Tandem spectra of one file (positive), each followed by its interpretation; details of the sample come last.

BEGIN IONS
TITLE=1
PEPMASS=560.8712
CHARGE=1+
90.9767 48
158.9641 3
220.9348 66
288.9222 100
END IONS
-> Reads as inorganic or metal-containing ion. Confidence 0.80. Eluted at 0.6 min.

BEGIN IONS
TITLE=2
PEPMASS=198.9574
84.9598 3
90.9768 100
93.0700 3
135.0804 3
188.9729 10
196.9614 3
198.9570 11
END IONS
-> Reads as inorganic or metal-containing ion. This scan alone may not settle the call. Confidence 0.78. Eluted at 0.6 min.

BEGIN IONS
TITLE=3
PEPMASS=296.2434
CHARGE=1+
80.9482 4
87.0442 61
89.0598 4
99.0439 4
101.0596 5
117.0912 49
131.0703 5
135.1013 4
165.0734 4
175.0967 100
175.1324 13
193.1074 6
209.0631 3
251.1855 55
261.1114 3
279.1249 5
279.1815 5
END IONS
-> Best ion formula, uncertain: C14H34NO5+. Class: Organooxygen compounds. This scan alone may not settle the call. Confidence 0.89. Eluted at 4.4 min.
Fragment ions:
251.1855 = C12H27O5+ (C2H7N lost)
135.1013 = C6H15O3+
131.0703 = C6H11O3+
117.0912 = C6H13O2+
101.0596 = C5H9O2+
99.0439 = C5H7O2+
89.0598 = C4H9O2+
87.0442 = C4H7O2+

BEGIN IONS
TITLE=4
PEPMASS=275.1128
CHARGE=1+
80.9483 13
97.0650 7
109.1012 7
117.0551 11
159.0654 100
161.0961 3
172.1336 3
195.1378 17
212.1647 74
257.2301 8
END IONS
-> Best ion formula, uncertain: C12H19O7+. Confidence 0.81. Eluted at 4.4 min.
Fragment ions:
159.0654 = C7H11O4+
117.0551 = C5H9O3+
109.1012 = C8H13+
97.0650 = C6H9O+

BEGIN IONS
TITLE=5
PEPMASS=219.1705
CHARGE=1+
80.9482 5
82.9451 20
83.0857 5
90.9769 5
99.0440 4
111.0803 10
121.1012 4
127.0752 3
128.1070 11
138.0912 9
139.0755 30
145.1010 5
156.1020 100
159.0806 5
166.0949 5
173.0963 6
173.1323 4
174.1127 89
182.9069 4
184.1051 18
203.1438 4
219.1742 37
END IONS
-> Ion C10H23N2O3+, likely [M+NH4]+ of C10H19NO3; structure open. Confidence 0.85. Eluted at 3.0 min.
Fragment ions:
174.1127 = C8H16NO3+ (C2H7N lost)
156.1020 = C8H14NO2+ (C2H9NO lost)
138.0912 = C8H12NO+ (C2H11NO2 lost)
128.1070 = C7H14NO+ (C3H9NO2 lost)
111.0803 = C7H11O+
99.0440 = C5H7O2+
83.0857 = C6H11+

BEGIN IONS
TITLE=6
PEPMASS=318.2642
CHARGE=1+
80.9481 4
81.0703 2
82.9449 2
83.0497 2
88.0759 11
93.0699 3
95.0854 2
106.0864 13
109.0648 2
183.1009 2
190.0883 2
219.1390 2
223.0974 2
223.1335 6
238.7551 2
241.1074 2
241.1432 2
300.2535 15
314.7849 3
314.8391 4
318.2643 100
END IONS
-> Ion C17H36NO4+, likely [M+H]+ of C17H35NO4; structure open. Confidence 0.71. Eluted at 4.7 min.
Fragment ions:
318.2643 = C17H36NO4+ precursor
300.2535 = C17H34NO3+ (H2O lost)
109.0648 = C7H9O+
106.0864 = C4H12NO2+
95.0854 = C7H11+
93.0699 = C7H9+
88.0759 = C4H10NO+
83.0497 = C5H7O+
81.0703 = C6H9+

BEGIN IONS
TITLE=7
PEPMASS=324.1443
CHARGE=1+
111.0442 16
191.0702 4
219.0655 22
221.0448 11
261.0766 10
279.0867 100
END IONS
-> Best ion formula, uncertain: C16H22NO6+. Confidence 0.83. Eluted at 3.1 min.
Fragment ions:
279.0867 = C14H15O6+ (C2H7N lost)
261.0766 = C14H13O5+ (C2H9NO lost)
221.0448 = C11H9O5+
219.0655 = C12H11O4+
191.0702 = C11H11O3+
111.0442 = C6H7O2+

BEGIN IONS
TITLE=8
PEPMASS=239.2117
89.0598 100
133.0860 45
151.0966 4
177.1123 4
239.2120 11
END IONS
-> No formula scored well. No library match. Eluted at 2.3 min.

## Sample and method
Source given for the study: Ocean Environmental Samples
Instrument: Q Exactive
Study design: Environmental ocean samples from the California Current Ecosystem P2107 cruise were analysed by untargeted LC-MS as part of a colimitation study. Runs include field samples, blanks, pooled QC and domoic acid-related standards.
Method: Q Exactive
Title: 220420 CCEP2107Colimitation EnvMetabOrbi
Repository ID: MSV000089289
